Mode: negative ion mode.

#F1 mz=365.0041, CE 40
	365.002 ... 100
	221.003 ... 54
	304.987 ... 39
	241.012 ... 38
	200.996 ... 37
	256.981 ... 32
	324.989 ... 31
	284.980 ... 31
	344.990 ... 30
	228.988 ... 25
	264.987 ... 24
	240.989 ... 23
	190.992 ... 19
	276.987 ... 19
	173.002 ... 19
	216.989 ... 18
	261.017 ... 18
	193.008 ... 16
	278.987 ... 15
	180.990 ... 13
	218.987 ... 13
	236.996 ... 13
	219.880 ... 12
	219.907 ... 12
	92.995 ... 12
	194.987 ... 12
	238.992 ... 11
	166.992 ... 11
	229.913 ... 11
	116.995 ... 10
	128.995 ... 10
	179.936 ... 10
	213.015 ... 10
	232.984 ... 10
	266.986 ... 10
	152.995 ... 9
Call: Formula candidates: C10H11ClN4O7P-, score 0.13. The spectrum may be mixed. Elutes at 6.1 min.

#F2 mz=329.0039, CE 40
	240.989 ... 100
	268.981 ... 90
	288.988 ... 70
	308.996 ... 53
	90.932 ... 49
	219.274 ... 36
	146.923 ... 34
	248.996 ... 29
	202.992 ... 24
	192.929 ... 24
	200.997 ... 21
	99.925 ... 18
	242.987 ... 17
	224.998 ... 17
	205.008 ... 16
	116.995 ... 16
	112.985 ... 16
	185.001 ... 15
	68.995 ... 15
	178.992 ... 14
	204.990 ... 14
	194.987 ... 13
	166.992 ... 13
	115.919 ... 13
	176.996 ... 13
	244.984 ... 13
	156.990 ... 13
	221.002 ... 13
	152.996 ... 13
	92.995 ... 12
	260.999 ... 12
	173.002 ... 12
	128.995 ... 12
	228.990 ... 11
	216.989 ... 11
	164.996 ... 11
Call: Precursor loses HF to 308.996, C2H4O2 to 268.981. The spectrum may be mixed. Elutes at 6.1 min.

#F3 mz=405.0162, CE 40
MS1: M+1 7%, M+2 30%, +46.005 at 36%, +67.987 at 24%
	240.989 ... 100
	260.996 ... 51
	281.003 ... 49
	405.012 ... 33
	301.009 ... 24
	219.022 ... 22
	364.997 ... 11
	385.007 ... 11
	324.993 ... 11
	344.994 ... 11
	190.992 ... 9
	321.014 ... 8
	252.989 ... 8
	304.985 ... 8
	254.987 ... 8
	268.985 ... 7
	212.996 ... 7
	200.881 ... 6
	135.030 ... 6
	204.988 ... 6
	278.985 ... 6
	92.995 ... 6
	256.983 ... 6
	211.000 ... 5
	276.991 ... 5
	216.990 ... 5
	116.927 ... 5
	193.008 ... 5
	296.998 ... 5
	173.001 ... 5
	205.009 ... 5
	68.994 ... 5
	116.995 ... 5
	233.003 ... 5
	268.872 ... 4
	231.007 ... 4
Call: Precursor loses HF to 385.007, C2H4O2 to 344.994. Elutes at 6.0 min.

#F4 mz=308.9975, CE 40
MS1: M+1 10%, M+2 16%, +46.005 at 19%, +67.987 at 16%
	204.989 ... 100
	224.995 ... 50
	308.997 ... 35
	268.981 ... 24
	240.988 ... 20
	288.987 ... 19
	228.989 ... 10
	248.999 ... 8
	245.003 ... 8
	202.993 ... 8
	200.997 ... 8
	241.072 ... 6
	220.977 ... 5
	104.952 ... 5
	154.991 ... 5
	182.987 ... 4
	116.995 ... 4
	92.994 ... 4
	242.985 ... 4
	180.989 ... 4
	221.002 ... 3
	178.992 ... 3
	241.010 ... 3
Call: Best ion formula, uncertain: C12H3F6O3-. A better scan would help confirm this. Estimated probability 0.75. Elutes at 6.1 min.
Peak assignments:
- m/z 92.994 C3F3-
- m/z 116.995 C5F3-
- m/z 308.997 precursor

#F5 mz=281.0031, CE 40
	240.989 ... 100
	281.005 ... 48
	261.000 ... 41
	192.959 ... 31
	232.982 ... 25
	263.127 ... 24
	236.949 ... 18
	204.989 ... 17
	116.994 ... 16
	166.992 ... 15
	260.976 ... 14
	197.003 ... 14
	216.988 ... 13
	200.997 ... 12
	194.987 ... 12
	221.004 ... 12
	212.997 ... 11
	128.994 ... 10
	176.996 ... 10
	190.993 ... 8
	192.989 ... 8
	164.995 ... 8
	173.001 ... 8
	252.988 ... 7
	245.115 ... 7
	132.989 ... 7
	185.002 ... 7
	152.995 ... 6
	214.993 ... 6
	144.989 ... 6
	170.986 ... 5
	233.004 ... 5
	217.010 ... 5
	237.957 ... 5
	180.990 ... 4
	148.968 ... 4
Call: Best ion formula, uncertain: C8H4F7O3-. This ion alone may not settle the call. The spectrum may be mixed. Elutes at 6.1 min.

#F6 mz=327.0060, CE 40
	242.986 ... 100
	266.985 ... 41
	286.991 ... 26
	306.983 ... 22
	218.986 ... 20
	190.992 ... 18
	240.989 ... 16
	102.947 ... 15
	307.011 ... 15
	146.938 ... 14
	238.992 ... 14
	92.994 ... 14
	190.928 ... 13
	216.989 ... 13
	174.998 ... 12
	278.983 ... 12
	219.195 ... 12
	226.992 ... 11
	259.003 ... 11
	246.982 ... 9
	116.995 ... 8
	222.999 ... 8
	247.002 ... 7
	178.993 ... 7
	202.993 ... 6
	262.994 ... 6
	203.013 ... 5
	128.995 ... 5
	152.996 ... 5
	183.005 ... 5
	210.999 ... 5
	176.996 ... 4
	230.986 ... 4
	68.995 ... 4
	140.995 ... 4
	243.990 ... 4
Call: Reads as metal adduct ion. Estimated probability 0.61. The spectrum may be mixed. Elutes at 6.1 min.

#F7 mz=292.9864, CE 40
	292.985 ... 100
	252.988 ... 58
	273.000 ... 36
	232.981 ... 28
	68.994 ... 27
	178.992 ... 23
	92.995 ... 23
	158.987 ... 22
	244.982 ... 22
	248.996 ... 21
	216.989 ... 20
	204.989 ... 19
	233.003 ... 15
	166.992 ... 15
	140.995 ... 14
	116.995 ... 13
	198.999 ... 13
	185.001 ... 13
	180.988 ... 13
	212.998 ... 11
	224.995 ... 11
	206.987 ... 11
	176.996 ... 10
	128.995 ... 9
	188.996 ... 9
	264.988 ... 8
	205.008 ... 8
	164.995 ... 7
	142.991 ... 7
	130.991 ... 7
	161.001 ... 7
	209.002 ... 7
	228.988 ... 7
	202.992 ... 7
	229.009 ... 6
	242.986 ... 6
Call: Precursor loses CO2 to 248.996, CH4S to 244.982. The spectrum may be mixed. Elutes at 6.1 min.

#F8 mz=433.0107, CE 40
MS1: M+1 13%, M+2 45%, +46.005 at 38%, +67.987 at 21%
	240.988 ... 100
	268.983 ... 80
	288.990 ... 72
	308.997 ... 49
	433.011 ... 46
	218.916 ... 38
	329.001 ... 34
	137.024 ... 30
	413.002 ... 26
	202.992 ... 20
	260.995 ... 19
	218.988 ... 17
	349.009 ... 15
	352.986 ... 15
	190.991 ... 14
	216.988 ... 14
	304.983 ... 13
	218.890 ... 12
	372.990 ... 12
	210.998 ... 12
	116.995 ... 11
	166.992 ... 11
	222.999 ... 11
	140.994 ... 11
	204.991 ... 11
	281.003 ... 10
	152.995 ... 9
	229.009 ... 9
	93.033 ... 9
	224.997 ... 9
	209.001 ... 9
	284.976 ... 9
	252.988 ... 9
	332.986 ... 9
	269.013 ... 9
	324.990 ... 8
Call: Reads as metal adduct ion. Estimated probability 0.56. Elutes at 6.0 min.

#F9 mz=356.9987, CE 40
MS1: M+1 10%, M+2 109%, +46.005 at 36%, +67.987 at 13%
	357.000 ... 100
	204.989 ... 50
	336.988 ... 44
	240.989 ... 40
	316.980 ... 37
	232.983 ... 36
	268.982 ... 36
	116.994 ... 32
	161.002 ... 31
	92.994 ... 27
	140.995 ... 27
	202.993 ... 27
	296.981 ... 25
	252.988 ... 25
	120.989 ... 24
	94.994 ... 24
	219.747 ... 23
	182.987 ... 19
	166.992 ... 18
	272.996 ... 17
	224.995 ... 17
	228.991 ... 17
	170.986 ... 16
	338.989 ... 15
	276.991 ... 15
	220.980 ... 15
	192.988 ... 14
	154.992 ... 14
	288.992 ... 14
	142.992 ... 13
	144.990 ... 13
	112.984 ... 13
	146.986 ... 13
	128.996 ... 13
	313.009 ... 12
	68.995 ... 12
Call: Precursor loses H2O to 338.989, CO2 to 313.009. Elutes at 6.1 min.

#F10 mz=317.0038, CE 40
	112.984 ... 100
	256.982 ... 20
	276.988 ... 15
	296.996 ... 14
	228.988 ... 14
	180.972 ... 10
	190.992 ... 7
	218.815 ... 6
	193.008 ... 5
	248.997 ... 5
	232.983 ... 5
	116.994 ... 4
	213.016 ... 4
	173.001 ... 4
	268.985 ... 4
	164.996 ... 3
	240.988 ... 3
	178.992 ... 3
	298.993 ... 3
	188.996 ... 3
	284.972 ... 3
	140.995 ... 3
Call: No confident match or formula. The spectrum may be mixed. Elutes at 6.0 min.

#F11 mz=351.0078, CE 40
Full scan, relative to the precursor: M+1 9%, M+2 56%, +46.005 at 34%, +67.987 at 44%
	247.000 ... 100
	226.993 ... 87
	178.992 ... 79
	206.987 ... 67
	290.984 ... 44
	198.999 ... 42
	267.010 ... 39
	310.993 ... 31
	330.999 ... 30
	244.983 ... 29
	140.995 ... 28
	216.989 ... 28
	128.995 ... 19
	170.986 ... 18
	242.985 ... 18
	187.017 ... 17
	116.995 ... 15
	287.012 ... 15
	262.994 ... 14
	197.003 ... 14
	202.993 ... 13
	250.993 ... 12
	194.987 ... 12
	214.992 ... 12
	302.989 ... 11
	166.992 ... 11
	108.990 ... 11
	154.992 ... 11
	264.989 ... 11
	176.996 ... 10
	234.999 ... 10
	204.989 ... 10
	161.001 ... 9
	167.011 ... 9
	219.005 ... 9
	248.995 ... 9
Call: Precursor loses HF to 330.999, C2H4O2 to 290.984. Elutes at 6.1 min.

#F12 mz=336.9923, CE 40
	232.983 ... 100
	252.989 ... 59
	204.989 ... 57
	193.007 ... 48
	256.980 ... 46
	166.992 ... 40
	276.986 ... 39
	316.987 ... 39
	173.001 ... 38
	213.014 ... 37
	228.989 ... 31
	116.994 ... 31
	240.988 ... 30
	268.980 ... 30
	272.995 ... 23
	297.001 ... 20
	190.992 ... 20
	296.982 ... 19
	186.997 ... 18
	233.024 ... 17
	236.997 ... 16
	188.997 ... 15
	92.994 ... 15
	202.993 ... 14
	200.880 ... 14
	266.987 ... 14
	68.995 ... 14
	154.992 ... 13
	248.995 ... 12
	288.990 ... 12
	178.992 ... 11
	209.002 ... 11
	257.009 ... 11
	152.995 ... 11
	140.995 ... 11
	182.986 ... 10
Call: Precursor loses HF to 316.987. The spectrum may be mixed. Elutes at 6.1 min.

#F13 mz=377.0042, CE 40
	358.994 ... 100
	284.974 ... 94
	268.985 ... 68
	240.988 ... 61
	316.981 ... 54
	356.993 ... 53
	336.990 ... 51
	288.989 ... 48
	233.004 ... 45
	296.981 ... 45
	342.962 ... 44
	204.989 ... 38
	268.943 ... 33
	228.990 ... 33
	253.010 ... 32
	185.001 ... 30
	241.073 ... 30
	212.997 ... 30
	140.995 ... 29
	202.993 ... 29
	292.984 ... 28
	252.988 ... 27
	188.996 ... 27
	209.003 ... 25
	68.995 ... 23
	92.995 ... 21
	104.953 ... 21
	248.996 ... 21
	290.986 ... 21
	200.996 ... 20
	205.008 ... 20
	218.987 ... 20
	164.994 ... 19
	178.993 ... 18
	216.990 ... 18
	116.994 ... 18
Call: Precursor loses H2O to 358.994, C2H4O2 to 316.981. The spectrum may be mixed. Elutes at 6.1 min.

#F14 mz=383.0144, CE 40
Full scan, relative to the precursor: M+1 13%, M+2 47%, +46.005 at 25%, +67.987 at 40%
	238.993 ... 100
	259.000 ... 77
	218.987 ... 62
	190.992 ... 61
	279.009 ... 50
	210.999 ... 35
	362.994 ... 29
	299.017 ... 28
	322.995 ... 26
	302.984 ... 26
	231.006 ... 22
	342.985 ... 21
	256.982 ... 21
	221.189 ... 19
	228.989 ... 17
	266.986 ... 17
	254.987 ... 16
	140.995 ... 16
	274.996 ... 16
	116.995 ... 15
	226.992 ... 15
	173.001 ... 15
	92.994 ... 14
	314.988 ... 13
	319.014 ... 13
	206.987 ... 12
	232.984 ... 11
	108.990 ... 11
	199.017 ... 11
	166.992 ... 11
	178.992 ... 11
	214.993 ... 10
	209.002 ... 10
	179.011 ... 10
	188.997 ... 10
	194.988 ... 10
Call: Formula candidates: C14H11N2O9S-, score 0.13. Elutes at 6.1 min.

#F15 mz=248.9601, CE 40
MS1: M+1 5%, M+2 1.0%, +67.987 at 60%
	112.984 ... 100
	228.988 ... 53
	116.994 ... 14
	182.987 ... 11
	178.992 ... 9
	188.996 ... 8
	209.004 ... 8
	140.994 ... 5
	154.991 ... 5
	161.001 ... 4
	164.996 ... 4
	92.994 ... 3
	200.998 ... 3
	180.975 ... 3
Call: Probably not a sample metabolite as such: salt cluster ion, C4O4F6Na-. A better scan would help confirm this. Estimated probability 0.95. Elutes at 6.0 min.

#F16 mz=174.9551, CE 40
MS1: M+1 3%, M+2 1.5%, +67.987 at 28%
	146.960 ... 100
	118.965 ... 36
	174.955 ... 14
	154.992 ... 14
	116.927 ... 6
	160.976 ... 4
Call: Probably not a sample metabolite as such: calcium adduct ion, CaC3H3O6-. Estimated probability 0.89. Elutes at 6.0 min.

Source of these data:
Species: Edwardsiella tarda
Acquired on: Agilent 6470A
This injection: strain: ATCC 15947; medium: M9 minimal medium; treatment: exogenous L-arginine; material: Bacterial cells; time: 5 h; chromatography: Normal phase; Agilent ZORBAX Eclipse Plus C18 (100 x 2.1 mm, 3.5 µm)
Data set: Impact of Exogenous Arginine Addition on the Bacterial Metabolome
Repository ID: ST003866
